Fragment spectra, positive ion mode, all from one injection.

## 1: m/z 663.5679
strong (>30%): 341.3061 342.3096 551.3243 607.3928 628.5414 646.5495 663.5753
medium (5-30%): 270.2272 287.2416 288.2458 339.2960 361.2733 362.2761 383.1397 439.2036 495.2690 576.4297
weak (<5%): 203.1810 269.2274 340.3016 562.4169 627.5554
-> Ion formula probably C40H75N2O5+. Observed at 8.0 min.

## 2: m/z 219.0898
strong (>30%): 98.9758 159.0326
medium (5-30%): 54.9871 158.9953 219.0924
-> Likely metal adduct ion. (p = 0.71). Observed at 7.5 min.

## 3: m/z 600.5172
strong (>30%): 383.3165 [C23H43O4+] 415.2568 439.3803 [C27H51O4+]
medium (5-30%): 89.0607 133.0861 177.1114 183.1734 [C12H23O+] 221.1387 327.2007 327.2562 355.2859 [C21H39O4+] 371.2282 411.3517 467.4125 [C29H55O4+] 583.4434
weak (<5%): 495.4476 523.4659 565.5025
-> Ion formula C35H70NO6+; adduct and structure open. Class: Glycerolipids. (p = 1.00). Observed at 7.8 min.

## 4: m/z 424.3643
strong (>30%): 239.1488 [C10H23O6+] 424.3620 [C22H50NO6+ (precursor)]
medium (5-30%): 88.1141 89.0600 133.0877 163.1495 [C12H19+] 407.3370 [C22H47O6+] 407.3544
-> Ion formula probably C22H50NO6+. (p = 0.88). Observed at 7.2 min.

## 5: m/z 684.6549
strong (>30%): 666.6393 [C42H84NO4+] 684.6520 [C42H86NO5+ (precursor)]
medium (5-30%): 282.2792 [C18H36NO+] 648.6310 [C42H82NO3+]
weak (<5%): 264.2689 [C18H34N+] 300.2891 [C18H38NO2+]
-> A weak lead: Cer 42:0;O4, C42H85NO5, [M+H]+. (p = 0.57). Observed at 8.4 min.

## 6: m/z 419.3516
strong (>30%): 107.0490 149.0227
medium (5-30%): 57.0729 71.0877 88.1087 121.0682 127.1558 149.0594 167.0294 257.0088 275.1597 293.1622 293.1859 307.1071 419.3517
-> Ion formula probably C27H47O3+. May be an in-source fragment. Observed at 8.2 min.

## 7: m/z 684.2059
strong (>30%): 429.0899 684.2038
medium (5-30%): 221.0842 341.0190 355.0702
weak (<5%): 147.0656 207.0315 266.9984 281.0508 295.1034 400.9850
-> Likely siloxane background ion. (p = 0.95). Observed at 8.0 min.

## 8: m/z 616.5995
strong (>30%): 616.6010 [C41H78NO2+ (precursor)]
medium (5-30%): 250.2541 [C17H32N+] 264.2695 [C18H34N+] 598.5915 [C41H76NO+]
weak (<5%): 88.1135 [C5H14N+] 101.1156 102.1284 [C6H16N+] 149.1378 185.1575 252.2786 262.2512 268.2645 [C17H34NO+] 282.2921 311.2877 315.2849 553.3486 557.1644 557.1738 581.3803 581.5588 586.5914 [C40H76NO+] 599.4088
-> Ion formula probably C41H78NO2+. This ion alone may not settle the call. (p = 0.54). Observed at 8.2 min.

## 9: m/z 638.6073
strong (>30%): 638.6093 [C40H80NO4+ (precursor)]
medium (5-30%): 283.2639 [C18H35O2+] 311.2954 [C20H39O2+]
weak (<5%): 509.1810 565.2534 603.5258 621.3156 636.5792
-> Ion formula probably C40H80NO4+. (p = 0.62). Observed at 7.5 min.

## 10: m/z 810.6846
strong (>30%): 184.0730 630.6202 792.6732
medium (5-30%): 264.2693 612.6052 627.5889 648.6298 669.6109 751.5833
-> Mass differences fit H2O to 792.6732, C6H12O6 to 630.6202. Formula: undetermined. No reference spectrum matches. Observed at 7.9 min.

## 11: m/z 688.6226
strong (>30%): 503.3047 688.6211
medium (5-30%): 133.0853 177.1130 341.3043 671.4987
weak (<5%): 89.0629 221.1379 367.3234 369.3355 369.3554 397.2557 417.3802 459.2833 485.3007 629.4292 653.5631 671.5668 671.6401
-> Ion formula C42H83NNaO4+; adduct and structure open. This ion alone may not settle the call. Observed at 8.2 min.

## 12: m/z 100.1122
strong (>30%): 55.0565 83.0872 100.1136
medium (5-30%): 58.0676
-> Ion formula C6H14N+; adduct and structure open. Observed at 8.1 min.

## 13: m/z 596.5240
strong (>30%): 519.4768 [C34H63O3+] 547.4734 [C35H63O4+] 579.5000 [C36H67O5+] 596.5259 [C36H70NO5+ (precursor)]
medium (5-30%): 249.1865 [C16H25O2+] 277.1811 [C17H25O3+] 463.4178 [C30H55O3+] 529.4625 [C35H61O3+] 561.4860 [C36H65O4+]
weak (<5%): 299.2576 [C18H35O3+] 337.2733 [C21H37O3+]
-> Ion formula probably C36H70NO5+. (p = 0.62). Observed at 7.2 min.

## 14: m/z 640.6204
strong (>30%): 622.6122 [C40H80NO3+] 640.6255 [C40H82NO4+ (precursor)]
medium (5-30%): 604.6069 [C40H78NO2+] 605.5477
weak (<5%): 250.1672 264.2914 282.2822 [C18H36NO+] 300.2935 318.3039 [C18H40NO3+] 339.2905 [C21H39O3+] 341.2998 623.5662 623.6018 [C40H79O4+]
-> A weak lead: Cer 40:0;O3, C40H81NO4, [M+H]+. This scan alone may not settle the call. (p = 0.67). Observed at 8.2 min.

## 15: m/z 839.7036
strong (>30%): 184.0729 [C5H15NO4P+] 780.5683
medium (5-30%): 656.5745 [C39H79NO4P+] 821.6928 [C49H94N2O5P+]
-> Ion C49H96N2O6P+, likely [M+H]+ of C49H95N2O6P; structure open. (p = 0.74). Observed at 7.9 min.

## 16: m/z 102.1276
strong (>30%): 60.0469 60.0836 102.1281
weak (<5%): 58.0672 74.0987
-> Ion formula probably C6H16N+. Observed at 7.5 min.

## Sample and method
Sample origin: Rattus norvegicus
Study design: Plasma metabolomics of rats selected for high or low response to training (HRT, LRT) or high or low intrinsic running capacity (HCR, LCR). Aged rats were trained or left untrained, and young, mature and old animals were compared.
Treatment: 8 weeks exercise training
Material: plasma
Method: RP LC-QTOF
Time: 106 week of age
Sex: Female
Strain: low responder to training (LRT)
Study: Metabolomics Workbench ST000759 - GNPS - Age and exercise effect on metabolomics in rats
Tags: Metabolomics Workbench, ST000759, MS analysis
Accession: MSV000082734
